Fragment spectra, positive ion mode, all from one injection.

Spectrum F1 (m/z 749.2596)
tall (20-100%): 145.0287 [C9H5O2+], 177.0549 [C10H9O3+]
medium (5-20%): 178.0586, 231.0659 [C13H11O4+], 257.0814 [C15H13O4+], 259.0966 [C15H15O4+]
short (0-5%): 91.8902, 117.0337, 137.0603 [C8H9O2+], 363.1236 [C22H19O5+]
Ion formula probably C43H41O12+. Confidence 0.53. It comes off at 289 s.

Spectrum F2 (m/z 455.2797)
tall (20-100%): 197.0815 [C10H13O4+]
medium (5-20%): 91.8915, 93.0700 [C7H9+], 95.0857 [C7H11+], 105.0700 [C8H9+], 109.1015 [C8H13+], 119.0859 [C9H11+], 149.0965 [C10H13O+], 198.0845, 237.1129 [C13H17O4+]
Ion formula probably C28H39O5+. This spectrum alone may not be enough to confirm it. Confidence 0.52. It comes off at 389 s.

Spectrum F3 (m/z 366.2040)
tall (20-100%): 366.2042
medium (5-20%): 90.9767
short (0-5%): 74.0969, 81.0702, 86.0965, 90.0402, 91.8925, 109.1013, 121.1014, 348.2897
The ion is C21H29NNaO3+. This ion alone may not settle the call. It comes off at 342 s.

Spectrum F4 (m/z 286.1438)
tall (20-100%): 201.0551 [C12H9O3+ from *C(=O)C=CC=Cc1ccc2c(c1)OCO2], 286.1439 [precursor]
medium (5-20%): 69.0702 [C5H9+], 82.9450, 90.9767, 112.0757 [C6H10NO+ from *C(=O)N1CCCCC1], 135.0442 [C8H7O2+], 159.0447 [C10H7O2+], 171.0444 [C11H7O2+], 202.0587
[M+H]+ of C17H19NO3, probably Piperine, O=C(C=CC=Cc1ccc2c(c1)OCO2)N1CCCCC1. Class: Benzodioxoles. Confidence 0.87. It comes off at 384 s.
Structure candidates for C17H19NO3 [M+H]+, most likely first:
- Piperine, O=C(C=CC=Cc1ccc2c(c1)OCO2)N1CCCCC1: 87%
- not listed: 13%

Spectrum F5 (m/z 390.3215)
tall (20-100%): 57.0704 [C4H9+], 71.0859 [C5H11+], 81.0701 [C6H9+], 95.0856 [C7H11+], 149.0237, 355.2845 [C21H39O4+]
medium (5-20%): 86.0965, 97.1013 [C7H13+], 109.1014 [C8H13+], 263.2372 [C18H31O+]
Ion C21H44NO5+, likely [M+NH4]+ of C21H40O5; structure open. Confidence 0.97. It comes off at 347 s.

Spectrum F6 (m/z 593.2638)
tall (20-100%): 180.1021 [C10H14NO2+], 301.1549 [C17H21N2O3+], 308.1261 [C17H19NNaO3+]
medium (5-20%): 91.8909, 273.1580 [C14H22N2NaO2+], 299.1394 [C17H19N2O3+], 302.1589, 309.1293, 310.1426 [C17H21NNaO3+], 593.2634 [precursor]
Ion formula probably C34H38N2NaO6+. Confidence 0.54. It comes off at 338 s.

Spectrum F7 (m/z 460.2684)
tall (20-100%): 119.0858 [C9H11+]
medium (5-20%): 80.9481, 81.0701 [C6H9+], 95.0857 [C7H11+], 107.0857 [C8H11+], 109.1016 [C8H13+], 121.1014 [C9H13+], 135.0809 [C9H11O+], 135.1172 [C10H15+], 165.0914 [C10H13O2+]
Ion formula probably C26H38NO6+. This scan alone may not settle the call. Confidence 0.69. It comes off at 381 s.

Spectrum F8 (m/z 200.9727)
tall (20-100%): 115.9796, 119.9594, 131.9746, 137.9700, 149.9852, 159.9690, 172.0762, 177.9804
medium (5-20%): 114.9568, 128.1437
Reads as inorganic or metal-containing ion. Confidence 0.65. It comes off at 501 s.

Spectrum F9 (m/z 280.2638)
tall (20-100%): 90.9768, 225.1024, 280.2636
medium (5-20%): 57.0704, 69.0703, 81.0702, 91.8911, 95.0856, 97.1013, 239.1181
Ion formula probably C18H34NO+. This spectrum alone may not be enough to confirm it. It comes off at 386 s.

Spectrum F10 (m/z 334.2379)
tall (20-100%): 86.0966, 334.2377 [precursor]
medium (5-20%): 90.9767, 91.8917, 123.0442 [C7H7O2+]
short (0-5%): 81.0700 [C6H9+], 87.0998, 88.0091, 93.0079, 317.2090
Ion formula probably C20H32NO3+. This scan alone may not settle the call. Confidence 0.75. It comes off at 286 s.

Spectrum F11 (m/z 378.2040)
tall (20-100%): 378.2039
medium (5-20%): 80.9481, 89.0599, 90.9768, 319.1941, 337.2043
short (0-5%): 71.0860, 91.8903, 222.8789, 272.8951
The ion is C22H29NNaO3+. This ion alone may not settle the call. It comes off at 343 s.

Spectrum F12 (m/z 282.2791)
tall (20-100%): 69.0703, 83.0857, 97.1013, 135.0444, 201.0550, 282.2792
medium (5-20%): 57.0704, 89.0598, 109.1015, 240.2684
The ion is C18H36NO+. Some main peaks are unassigned, so the spectrum may be mixed. It comes off at 292 s.

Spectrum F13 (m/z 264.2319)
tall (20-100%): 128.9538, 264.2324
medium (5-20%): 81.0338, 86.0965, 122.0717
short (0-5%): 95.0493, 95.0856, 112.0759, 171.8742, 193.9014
Low-mass fragments fit 112.0759 C6H10NO+, 95.0856 C7H11+, 95.0493 C6H7O+, 86.0965 C5H12N+, 81.0338 C5H5O+. Often a marker: 86.0965 (leucine or isoleucine immonium); isomers are possible. It comes off at 368 s.

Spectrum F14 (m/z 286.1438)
tall (20-100%): 82.9450, 201.0551 [C12H9O3+], 286.1439 [precursor]
medium (5-20%): 69.0702 [C5H9+], 80.9481, 90.9768, 91.8912, 135.0441 [C8H7O2+], 202.0582, 202.1552
The ion is C17H20NO3+. Class: Benzodioxoles. This scan alone may not settle the call. Confidence 0.95. It comes off at 418 s.

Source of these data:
Organism: Homo sapiens
MS platform: Q Exactive
Study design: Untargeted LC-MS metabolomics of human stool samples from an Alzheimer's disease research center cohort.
Sample metadata: material: stool
Dataset: U19 Stanford ADRC Samples
Accession: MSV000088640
